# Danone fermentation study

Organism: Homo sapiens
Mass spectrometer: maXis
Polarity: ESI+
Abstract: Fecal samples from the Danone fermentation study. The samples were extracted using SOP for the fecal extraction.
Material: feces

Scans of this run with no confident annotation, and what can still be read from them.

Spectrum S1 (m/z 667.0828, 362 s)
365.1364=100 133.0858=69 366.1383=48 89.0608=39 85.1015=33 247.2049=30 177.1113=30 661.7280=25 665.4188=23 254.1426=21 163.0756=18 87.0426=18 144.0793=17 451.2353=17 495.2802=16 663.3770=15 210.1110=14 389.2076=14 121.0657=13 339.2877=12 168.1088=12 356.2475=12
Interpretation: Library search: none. Formula: undetermined. By mass alone: 133.0858 C6H13O3+, 85.1015 C6H13+. Possible markers: 133.0858 (polyethylene glycol unit).

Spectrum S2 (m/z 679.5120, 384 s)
351.2500=100(C19H36NaO4+) 365.1327=25 352.2522=22 337.1063=13 366.1386=8 101.0709=5 677.4535=4 133.0837=3 348.2812=3 353.2579=2 339.2173=2 677.3939=2
Interpretation: Ion formula probably C38H72NaO8+. Estimated probability 0.77.

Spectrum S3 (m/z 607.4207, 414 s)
165.0907=100(C10H13O2+) 431.3903=41 163.0749=23(C10H11O2+) 432.3943=10 433.3960=6 446.3838=5 159.0328=5 445.3636=4 137.0957=4 605.4085=4 105.0339=3 589.3998=3 605.3196=3 366.1438=3 605.3748=3 326.2061=3 89.0600=2 101.0703=2 166.0970=2 204.1455=2 604.4395=2 173.1294=2
Interpretation: Likely formula C35H58O8 ([M+H]+, ion C35H59O8+). Estimated probability 0.76.
Chance of each structure for C35H58O8 [M+H]+: Cc1c(C)c2c(c(C)c1OC1OC(C(=O)O)C(O)C(O)C1O)CCC(C)(CCCC(C)CCCC(C)CCCC(C)C)O2 (in silico): 0.20; something else: 0.80

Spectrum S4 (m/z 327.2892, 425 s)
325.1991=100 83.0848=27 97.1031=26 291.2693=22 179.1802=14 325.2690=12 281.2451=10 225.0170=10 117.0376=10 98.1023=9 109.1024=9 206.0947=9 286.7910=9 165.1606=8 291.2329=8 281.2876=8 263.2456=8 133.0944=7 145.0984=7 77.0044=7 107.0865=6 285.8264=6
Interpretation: Ion formula probably C20H39O3+. Much of the strong signal is not assigned to this ion.

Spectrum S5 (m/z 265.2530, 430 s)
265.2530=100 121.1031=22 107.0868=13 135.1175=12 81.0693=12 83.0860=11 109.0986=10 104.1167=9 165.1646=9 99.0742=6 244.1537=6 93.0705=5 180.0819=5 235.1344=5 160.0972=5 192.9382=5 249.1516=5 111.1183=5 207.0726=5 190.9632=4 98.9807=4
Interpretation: The ion is C18H33O+. This scan alone may not settle the call.

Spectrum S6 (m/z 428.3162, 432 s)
166.0869=100(C9H12NO2+) 120.0815=15(C8H10N+) 349.1234=14 245.2293=12 81.0728=12 85.0310=11 122.1056=10 83.0466=10 255.1122=10 317.1962=9 152.0656=9 383.3053=9 411.3664=9 173.1361=9 382.4198=9 123.1185=8 149.0572=8 210.1359=8 317.2153=8 271.0378=8 129.0698=8(C10H9+) 364.6853=8
Interpretation: Likely formula C27H41NO3 ([M+H]+, ion C27H42NO3+). Likely class: Carboxylic acids and derivatives. Estimated probability 0.77.

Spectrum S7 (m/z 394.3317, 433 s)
132.1020=100(C6H14NO2+) 86.0966=77(C5H12N+) 394.3324=59(precursor) 348.3219=33 376.3221=25(C24H42NO2+) 263.2388=21 392.3251=14 379.3104=13 123.1196=12 137.1330=10(C10H17+) 214.2087=9 264.2373=9 132.0783=9 223.0865=8 377.3603=8 139.0807=8 389.8975=8 176.1519=8 107.0839=7 224.1551=7 245.2211=7 259.2433=7
Interpretation: Likely formula C24H43NO3 ([M+H]+, ion C24H44NO3+). Likely class: Carboxylic acids and derivatives. Estimated probability 0.79.

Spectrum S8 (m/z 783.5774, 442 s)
355.2645=100(C24H35O2+) 357.2779=33(C24H37O2+) 356.2652=27 765.5662=21(C48H77O7+) 747.5546=17(C48H75O6+) 729.5471=14(C48H73O5+) 730.5522=13(C48H74O5+•) 247.1670=10 766.5784=9 748.5553=9 373.2760=6 524.5096=6 358.2811=5 711.5309=5 783.5766=5(precursor) 261.1887=5 197.1346=5 767.5734=4 201.1694=4 145.1030=4 161.1329=4 375.2836=4
Interpretation: Ion formula probably C48H79O8+. This scan alone may not settle the call. Estimated probability 0.72.

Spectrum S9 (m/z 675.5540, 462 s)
349.2718=100(C20H38NaO3+) 350.2747=20 365.1373=11 337.1064=4 351.2798=3
Interpretation: Likely formula C20H38O3 ([2M+Na]+, ion C40H76NaO6+). This ion alone may not settle the call. Estimated probability 0.73.

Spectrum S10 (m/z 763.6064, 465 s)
393.2989=100 357.2790=52(C24H37O2+) 449.3150=16 394.3059=16 337.1102=16 761.4761=14 761.4484=12 365.1298=12 201.1655=11 358.2941=10 464.2712=10 321.2356=9 159.1082=9 731.5389=9 369.3203=9 760.5822=9 447.3116=8 510.2634=8 175.1511=8 759.5275=8 277.2232=8 450.3242=8
Interpretation: The ion is C44H84NaO8+. This scan alone may not settle the call. Estimated probability 0.97.

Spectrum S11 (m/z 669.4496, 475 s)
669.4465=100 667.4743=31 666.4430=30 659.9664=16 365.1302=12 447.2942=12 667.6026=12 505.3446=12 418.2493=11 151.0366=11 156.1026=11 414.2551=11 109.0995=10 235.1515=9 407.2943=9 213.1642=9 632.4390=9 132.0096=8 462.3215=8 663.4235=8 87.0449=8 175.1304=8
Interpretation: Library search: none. Formula: undetermined. By mass alone: 156.1026 C8H14NO2+.

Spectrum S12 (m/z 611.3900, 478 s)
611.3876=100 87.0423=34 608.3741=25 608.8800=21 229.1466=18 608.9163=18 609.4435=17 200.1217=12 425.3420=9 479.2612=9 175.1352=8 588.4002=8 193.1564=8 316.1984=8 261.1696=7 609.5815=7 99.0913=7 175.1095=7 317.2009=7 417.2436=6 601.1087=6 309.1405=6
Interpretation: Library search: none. Formula: undetermined. By mass alone: 99.0913 C5H11N2+.

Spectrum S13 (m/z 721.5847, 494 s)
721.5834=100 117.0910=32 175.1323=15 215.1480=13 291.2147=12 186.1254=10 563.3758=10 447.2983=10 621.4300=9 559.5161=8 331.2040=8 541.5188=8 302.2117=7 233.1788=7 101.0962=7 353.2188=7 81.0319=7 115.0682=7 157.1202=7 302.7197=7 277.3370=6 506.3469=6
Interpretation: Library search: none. Formula: undetermined. By mass alone: 117.0910 C6H13O2+, 101.0962 C6H13O+.

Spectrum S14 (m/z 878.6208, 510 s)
264.2687=100(C18H34N+) 451.3553=67(C31H47O2+) 536.5044=43(C34H66NO3+) 518.4966=32 537.5109=31 860.6149=31 252.2686=26(C17H34N+) 469.3672=24(C31H49O3+) 452.3619=21 265.2711=18 861.6063=16 554.5117=16 470.3616=13(C30H48NO3+) 282.2799=12(C18H36NO+) 519.4999=10 506.4941=7(C33H64NO2+) 538.5115=7 875.5609=6 253.2682=6 533.3887=5 555.5117=5 736.5333=5
Interpretation: A weak lead: Hex2Cer 34:1;O3, C46H87NO14, [M+H]+. Estimated probability 0.84.

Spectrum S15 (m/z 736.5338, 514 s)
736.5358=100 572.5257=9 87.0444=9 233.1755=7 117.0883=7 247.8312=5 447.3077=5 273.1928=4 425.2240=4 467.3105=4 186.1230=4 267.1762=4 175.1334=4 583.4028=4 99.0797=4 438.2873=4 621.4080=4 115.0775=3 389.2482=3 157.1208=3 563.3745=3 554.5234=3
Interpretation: The ion is C40H75NNaO9+. This ion alone may not settle the call.
